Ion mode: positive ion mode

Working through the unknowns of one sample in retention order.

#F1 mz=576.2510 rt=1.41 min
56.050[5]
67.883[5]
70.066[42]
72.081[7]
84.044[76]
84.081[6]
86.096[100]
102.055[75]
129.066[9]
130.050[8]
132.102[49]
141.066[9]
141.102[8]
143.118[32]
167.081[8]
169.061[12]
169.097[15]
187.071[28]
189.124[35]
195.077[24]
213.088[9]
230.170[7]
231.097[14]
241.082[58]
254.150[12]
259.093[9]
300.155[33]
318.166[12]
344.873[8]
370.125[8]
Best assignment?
Tentative composition C23H38N5O12+.
Structure candidates for C23H37N5O12 [M+H]+, most likely first: 12% CCC(C)C(NC(=O)CNC(=O)C(N)CCC(=O)O)C(=O)NC(CCC(=O)O)C(=O)NC(CCC(=O)O)C(=O)O; 6% CCC(C)C(NC(=O)C(CCC(=O)O)NC(=O)C(CCC(=O)O)NC(=O)C(CCC(=O)O)NC(=O)CN)C(=O)O; 5% CCC(C)C(NC(=O)CNC(=O)C(CCC(=O)O)NC(=O)C(CCC(=O)O)NC(=O)CCC(N)C(=O)O)C(=O)O (in silico); 77% other
Fragment ions: 370.125 C15H20N3O8+; 318.166 C13H24N3O6+; 300.155 C13H22N3O5+; 259.093 C10H15N2O6+; 254.150 C12H20N3O3+; 241.082 C10H13N2O5+; 231.097 C9H15N2O5+; 213.088 C9H13N2O4+; 195.077 C9H11N2O3+; 189.124 C8H17N2O3+; 187.071 C7H11N2O4+; 169.097 C8H13N2O2+; 169.061 C7H9N2O3+; 167.081 C8H11N2O2+; 143.118 C7H15N2O+; 141.102 C7H13N2O+; 141.066 C6H9N2O2+; 132.102 C6H14NO2+; 130.050 C5H8NO3+; 129.066 C5H9N2O2+; 102.055 C4H8NO2+; 86.096 C5H12N+; 84.081 C5H10N+; 84.044 C4H6NO+; 72.081 C4H10N+; 70.066 C4H8N+; 56.050 C3H6N+

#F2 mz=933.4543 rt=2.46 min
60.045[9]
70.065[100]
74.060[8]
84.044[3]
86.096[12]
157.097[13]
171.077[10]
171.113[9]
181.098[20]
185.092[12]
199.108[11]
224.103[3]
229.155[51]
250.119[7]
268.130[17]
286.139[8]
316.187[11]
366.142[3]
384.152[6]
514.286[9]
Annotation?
Low-mass fragments fit 171.113 C8H15N2O2+, 171.077 C7H11N2O3+, 86.096 C5H12N+, 74.060 C3H8NO+, 70.065 C4H8N+, 60.045 C2H6NO+. Possible markers: 70.065 (proline immonium).

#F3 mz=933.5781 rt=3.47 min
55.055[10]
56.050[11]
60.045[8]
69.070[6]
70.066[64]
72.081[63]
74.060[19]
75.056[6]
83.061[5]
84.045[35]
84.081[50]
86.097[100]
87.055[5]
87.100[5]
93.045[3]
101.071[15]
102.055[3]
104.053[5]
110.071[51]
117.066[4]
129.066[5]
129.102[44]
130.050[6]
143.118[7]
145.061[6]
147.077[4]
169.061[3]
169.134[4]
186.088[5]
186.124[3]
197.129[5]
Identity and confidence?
Low-mass fragments fit 145.061 C5H9N2O3+, 143.118 C7H15N2O+, 130.050 C5H8NO3+, 129.102 C6H13N2O+, 110.071 C5H8N3+, 101.071 C4H9N2O+, 87.055 C3H7N2O+, 86.097 C5H12N+, 84.081 C5H10N+, 84.045 C4H6NO+, 83.061 C4H7N2+, 75.056 C2H7N2O+, 74.060 C3H8NO+, 72.081 C4H10N+, 70.066 C4H8N+, 69.070 C5H9+, 60.045 C2H6NO+, 56.050 C3H6N+, 55.055 C4H7+. Possible markers: 110.071 (histidine immonium), 86.097 (leucine or isoleucine immonium), 84.081 (lysine or pipecolate immonium).

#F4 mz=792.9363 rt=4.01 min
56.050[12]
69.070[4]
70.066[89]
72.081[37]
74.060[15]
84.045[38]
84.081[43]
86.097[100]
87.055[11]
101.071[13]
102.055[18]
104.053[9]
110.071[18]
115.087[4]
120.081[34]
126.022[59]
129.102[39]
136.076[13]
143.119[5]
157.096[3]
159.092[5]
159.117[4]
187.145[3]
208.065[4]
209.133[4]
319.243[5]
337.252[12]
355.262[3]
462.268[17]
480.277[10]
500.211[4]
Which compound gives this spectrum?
Low-mass fragments fit 143.119 C7H15N2O+, 136.076 C8H10NO+, 129.102 C6H13N2O+, 120.081 C8H10N+, 110.071 C5H8N3+, 102.055 C4H8NO2+, 101.071 C4H9N2O+, 87.055 C3H7N2O+, 86.097 C5H12N+, 84.081 C5H10N+, 84.045 C4H6NO+, 74.060 C3H8NO+, 72.081 C4H10N+, 70.066 C4H8N+, 56.050 C3H6N+. Possible markers: 120.081 (phenylalanine immonium), 110.071 (histidine immonium), 86.097 (leucine or isoleucine immonium).

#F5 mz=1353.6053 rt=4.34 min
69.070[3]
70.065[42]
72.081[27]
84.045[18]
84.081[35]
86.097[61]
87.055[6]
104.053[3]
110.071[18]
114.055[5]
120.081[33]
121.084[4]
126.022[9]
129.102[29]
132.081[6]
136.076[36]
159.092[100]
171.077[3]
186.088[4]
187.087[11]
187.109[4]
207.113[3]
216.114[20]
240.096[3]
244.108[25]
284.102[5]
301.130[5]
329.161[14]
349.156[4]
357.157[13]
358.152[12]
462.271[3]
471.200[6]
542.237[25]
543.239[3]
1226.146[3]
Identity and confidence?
Low-mass fragments fit 159.092 C10H11N2+, 136.076 C8H10NO+, 132.081 C9H10N+, 129.102 C6H13N2O+, 120.081 C8H10N+, 114.055 C5H8NO2+, 110.071 C5H8N3+, 87.055 C3H7N2O+, 86.097 C5H12N+, 84.081 C5H10N+, 84.045 C4H6NO+, 72.081 C4H10N+, 70.065 C4H8N+. Possible markers: 159.092 (tryptophan immonium), 136.076 (tyrosine immonium), 120.081 (phenylalanine immonium).

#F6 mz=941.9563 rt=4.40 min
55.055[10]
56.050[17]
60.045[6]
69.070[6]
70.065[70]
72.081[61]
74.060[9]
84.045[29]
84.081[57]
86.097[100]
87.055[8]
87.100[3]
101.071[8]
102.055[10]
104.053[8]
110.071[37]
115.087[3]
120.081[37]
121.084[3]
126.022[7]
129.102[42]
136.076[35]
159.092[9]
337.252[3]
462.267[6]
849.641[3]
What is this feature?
Low-mass fragments fit 159.092 C10H11N2+, 136.076 C8H10NO+, 129.102 C6H13N2O+, 120.081 C8H10N+, 110.071 C5H8N3+, 102.055 C4H8NO2+, 101.071 C4H9N2O+, 87.055 C3H7N2O+, 86.097 C5H12N+, 84.081 C5H10N+, 84.045 C4H6NO+, 74.060 C3H8NO+, 72.081 C4H10N+, 70.065 C4H8N+, 69.070 C5H9+, 60.045 C2H6NO+, 56.050 C3H6N+, 55.055 C4H7+. Possible markers: 136.076 (tyrosine immonium), 120.081 (phenylalanine immonium), 110.071 (histidine immonium).

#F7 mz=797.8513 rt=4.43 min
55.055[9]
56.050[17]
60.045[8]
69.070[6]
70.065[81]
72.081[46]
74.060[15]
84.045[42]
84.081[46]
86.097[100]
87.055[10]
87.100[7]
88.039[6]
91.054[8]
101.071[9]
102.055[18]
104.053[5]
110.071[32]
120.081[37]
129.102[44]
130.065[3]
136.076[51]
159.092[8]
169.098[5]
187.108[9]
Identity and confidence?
Low-mass fragments fit 169.098 C8H13N2O2+, 159.092 C10H11N2+, 136.076 C8H10NO+, 129.102 C6H13N2O+, 120.081 C8H10N+, 110.071 C5H8N3+, 102.055 C4H8NO2+, 101.071 C4H9N2O+, 91.054 C7H7+, 88.039 C3H6NO2+, 87.055 C3H7N2O+, 86.097 C5H12N+, 84.081 C5H10N+, 84.045 C4H6NO+, 74.060 C3H8NO+, 72.081 C4H10N+, 70.065 C4H8N+, 69.070 C5H9+, 60.045 C2H6NO+, 56.050 C3H6N+, 55.055 C4H7+. Possible markers: 136.076 (tyrosine immonium), 120.081 (phenylalanine immonium), 110.071 (histidine immonium).

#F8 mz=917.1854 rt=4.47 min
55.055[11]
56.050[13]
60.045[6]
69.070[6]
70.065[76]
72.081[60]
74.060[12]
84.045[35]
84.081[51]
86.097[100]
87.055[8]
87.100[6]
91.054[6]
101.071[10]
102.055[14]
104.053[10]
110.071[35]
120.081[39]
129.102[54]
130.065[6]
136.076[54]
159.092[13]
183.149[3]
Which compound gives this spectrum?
Low-mass fragments fit 159.092 C10H11N2+, 136.076 C8H10NO+, 130.065 C9H8N+, 129.102 C6H13N2O+, 120.081 C8H10N+, 110.071 C5H8N3+, 102.055 C4H8NO2+, 101.071 C4H9N2O+, 91.054 C7H7+, 87.055 C3H7N2O+, 86.097 C5H12N+, 84.081 C5H10N+, 84.045 C4H6NO+, 74.060 C3H8NO+, 72.081 C4H10N+, 70.065 C4H8N+, 69.070 C5H9+, 60.045 C2H6NO+, 56.050 C3H6N+, 55.055 C4H7+. Possible markers: 136.076 (tyrosine immonium), 120.081 (phenylalanine immonium), 110.071 (histidine immonium).

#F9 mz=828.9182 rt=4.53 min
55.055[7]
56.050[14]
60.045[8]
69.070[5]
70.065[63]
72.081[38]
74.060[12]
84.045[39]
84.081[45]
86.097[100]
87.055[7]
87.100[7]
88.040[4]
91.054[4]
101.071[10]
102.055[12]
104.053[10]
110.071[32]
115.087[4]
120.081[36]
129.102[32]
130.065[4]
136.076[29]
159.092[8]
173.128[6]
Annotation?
Low-mass fragments fit 159.092 C10H11N2+, 136.076 C8H10NO+, 129.102 C6H13N2O+, 120.081 C8H10N+, 110.071 C5H8N3+, 102.055 C4H8NO2+, 101.071 C4H9N2O+, 87.055 C3H7N2O+, 86.097 C5H12N+, 84.081 C5H10N+, 84.045 C4H6NO+, 74.060 C3H8NO+, 72.081 C4H10N+, 70.065 C4H8N+, 60.045 C2H6NO+, 56.050 C3H6N+, 55.055 C4H7+. Possible markers: 136.076 (tyrosine immonium), 120.081 (phenylalanine immonium), 110.071 (histidine immonium).

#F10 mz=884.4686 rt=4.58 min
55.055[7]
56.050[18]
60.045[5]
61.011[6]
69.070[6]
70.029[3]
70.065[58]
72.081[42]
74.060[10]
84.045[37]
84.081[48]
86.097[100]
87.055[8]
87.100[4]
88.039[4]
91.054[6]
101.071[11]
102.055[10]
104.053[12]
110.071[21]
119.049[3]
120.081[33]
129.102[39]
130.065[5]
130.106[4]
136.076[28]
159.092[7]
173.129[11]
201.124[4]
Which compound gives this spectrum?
Low-mass fragments fit 173.129 C8H17N2O2+, 159.092 C10H11N2+, 136.076 C8H10NO+, 130.065 C9H8N+, 129.102 C6H13N2O+, 120.081 C8H10N+, 110.071 C5H8N3+, 102.055 C4H8NO2+, 101.071 C4H9N2O+, 91.054 C7H7+, 87.055 C3H7N2O+, 86.097 C5H12N+, 84.081 C5H10N+, 84.045 C4H6NO+, 74.060 C3H8NO+, 72.081 C4H10N+, 70.065 C4H8N+, 69.070 C5H9+, 56.050 C3H6N+, 55.055 C4H7+. Possible markers: 136.076 (tyrosine immonium), 120.081 (phenylalanine immonium), 110.071 (histidine immonium).

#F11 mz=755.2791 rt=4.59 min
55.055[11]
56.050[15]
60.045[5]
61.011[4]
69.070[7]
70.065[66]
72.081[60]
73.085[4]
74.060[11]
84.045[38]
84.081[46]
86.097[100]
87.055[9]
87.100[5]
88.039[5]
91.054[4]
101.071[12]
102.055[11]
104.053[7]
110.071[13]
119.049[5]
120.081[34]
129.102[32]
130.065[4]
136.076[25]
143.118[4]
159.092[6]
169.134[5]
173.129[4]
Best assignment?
Low-mass fragments fit 159.092 C10H11N2+, 136.076 C8H10NO+, 129.102 C6H13N2O+, 120.081 C8H10N+, 110.071 C5H8N3+, 102.055 C4H8NO2+, 101.071 C4H9N2O+, 88.039 C3H6NO2+, 87.055 C3H7N2O+, 86.097 C5H12N+, 84.081 C5H10N+, 84.045 C4H6NO+, 74.060 C3H8NO+, 72.081 C4H10N+, 70.065 C4H8N+, 69.070 C5H9+, 60.045 C2H6NO+, 56.050 C3H6N+, 55.055 C4H7+. Possible markers: 136.076 (tyrosine immonium), 120.081 (phenylalanine immonium), 86.097 (leucine or isoleucine immonium). Ranked ion formulas (unconfirmed): C24H47N6O21+ 0.25; C37H47N4O9S2+ 0.16.

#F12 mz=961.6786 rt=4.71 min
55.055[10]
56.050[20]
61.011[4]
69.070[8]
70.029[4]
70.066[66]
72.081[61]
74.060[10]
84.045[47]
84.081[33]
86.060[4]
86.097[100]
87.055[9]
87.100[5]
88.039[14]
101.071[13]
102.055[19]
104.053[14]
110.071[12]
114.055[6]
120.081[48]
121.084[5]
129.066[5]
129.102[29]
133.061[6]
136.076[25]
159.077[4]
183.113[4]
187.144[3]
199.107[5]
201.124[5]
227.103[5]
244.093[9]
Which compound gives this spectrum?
Low-mass fragments fit 136.076 C8H10NO+, 129.102 C6H13N2O+, 129.066 C5H9N2O2+, 120.081 C8H10N+, 114.055 C5H8NO2+, 110.071 C5H8N3+, 102.055 C4H8NO2+, 101.071 C4H9N2O+, 88.039 C3H6NO2+, 87.055 C3H7N2O+, 86.097 C5H12N+, 84.081 C5H10N+, 84.045 C4H6NO+, 74.060 C3H8NO+, 72.081 C4H10N+, 70.066 C4H8N+, 69.070 C5H9+, 56.050 C3H6N+, 55.055 C4H7+. Possible markers: 136.076 (tyrosine immonium), 120.081 (phenylalanine immonium), 86.097 (leucine or isoleucine immonium).

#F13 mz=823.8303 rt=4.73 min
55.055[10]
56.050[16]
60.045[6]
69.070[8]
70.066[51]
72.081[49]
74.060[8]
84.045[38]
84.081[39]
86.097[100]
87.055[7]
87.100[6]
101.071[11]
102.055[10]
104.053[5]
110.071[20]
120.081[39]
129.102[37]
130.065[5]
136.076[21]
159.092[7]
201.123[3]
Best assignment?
Low-mass fragments fit 159.092 C10H11N2+, 136.076 C8H10NO+, 130.065 C9H8N+, 129.102 C6H13N2O+, 120.081 C8H10N+, 110.071 C5H8N3+, 102.055 C4H8NO2+, 101.071 C4H9N2O+, 87.055 C3H7N2O+, 86.097 C5H12N+, 84.081 C5H10N+, 84.045 C4H6NO+, 74.060 C3H8NO+, 72.081 C4H10N+, 70.066 C4H8N+, 69.070 C5H9+, 60.045 C2H6NO+, 56.050 C3H6N+, 55.055 C4H7+. Possible markers: 136.076 (tyrosine immonium), 120.081 (phenylalanine immonium), 110.071 (histidine immonium).

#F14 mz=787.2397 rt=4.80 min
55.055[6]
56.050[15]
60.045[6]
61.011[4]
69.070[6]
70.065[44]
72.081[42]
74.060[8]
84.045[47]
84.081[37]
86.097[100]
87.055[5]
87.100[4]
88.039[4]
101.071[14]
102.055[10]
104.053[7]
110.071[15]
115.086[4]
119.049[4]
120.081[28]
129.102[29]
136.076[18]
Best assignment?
Low-mass fragments fit 136.076 C8H10NO+, 129.102 C6H13N2O+, 120.081 C8H10N+, 110.071 C5H8N3+, 102.055 C4H8NO2+, 101.071 C4H9N2O+, 87.055 C3H7N2O+, 86.097 C5H12N+, 84.081 C5H10N+, 84.045 C4H6NO+, 74.060 C3H8NO+, 72.081 C4H10N+, 70.065 C4H8N+, 69.070 C5H9+, 60.045 C2H6NO+, 56.050 C3H6N+, 55.055 C4H7+. Possible markers: 136.076 (tyrosine immonium), 120.081 (phenylalanine immonium), 110.071 (histidine immonium).

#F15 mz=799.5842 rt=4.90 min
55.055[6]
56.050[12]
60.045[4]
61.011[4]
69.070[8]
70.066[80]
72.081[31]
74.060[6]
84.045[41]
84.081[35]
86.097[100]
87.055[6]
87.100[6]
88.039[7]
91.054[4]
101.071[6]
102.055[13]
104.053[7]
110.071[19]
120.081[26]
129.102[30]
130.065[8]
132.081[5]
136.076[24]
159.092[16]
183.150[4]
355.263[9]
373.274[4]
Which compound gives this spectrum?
Low-mass fragments fit 159.092 C10H11N2+, 136.076 C8H10NO+, 130.065 C9H8N+, 129.102 C6H13N2O+, 120.081 C8H10N+, 110.071 C5H8N3+, 102.055 C4H8NO2+, 101.071 C4H9N2O+, 88.039 C3H6NO2+, 87.055 C3H7N2O+, 86.097 C5H12N+, 84.081 C5H10N+, 84.045 C4H6NO+, 74.060 C3H8NO+, 72.081 C4H10N+, 70.066 C4H8N+, 69.070 C5H9+, 56.050 C3H6N+, 55.055 C4H7+. Possible markers: 159.092 (tryptophan immonium), 136.076 (tyrosine immonium), 120.081 (phenylalanine immonium).

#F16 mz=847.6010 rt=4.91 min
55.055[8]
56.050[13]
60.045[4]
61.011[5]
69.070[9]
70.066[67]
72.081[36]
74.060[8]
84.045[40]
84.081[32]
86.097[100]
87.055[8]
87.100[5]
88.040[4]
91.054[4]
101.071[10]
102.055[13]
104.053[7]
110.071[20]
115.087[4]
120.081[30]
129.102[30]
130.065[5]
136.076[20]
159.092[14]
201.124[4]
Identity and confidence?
Low-mass fragments fit 159.092 C10H11N2+, 136.076 C8H10NO+, 129.102 C6H13N2O+, 120.081 C8H10N+, 110.071 C5H8N3+, 102.055 C4H8NO2+, 101.071 C4H9N2O+, 87.055 C3H7N2O+, 86.097 C5H12N+, 84.081 C5H10N+, 84.045 C4H6NO+, 74.060 C3H8NO+, 72.081 C4H10N+, 70.066 C4H8N+, 69.070 C5H9+, 56.050 C3H6N+, 55.055 C4H7+. Possible markers: 136.076 (tyrosine immonium), 120.081 (phenylalanine immonium), 110.071 (histidine immonium).
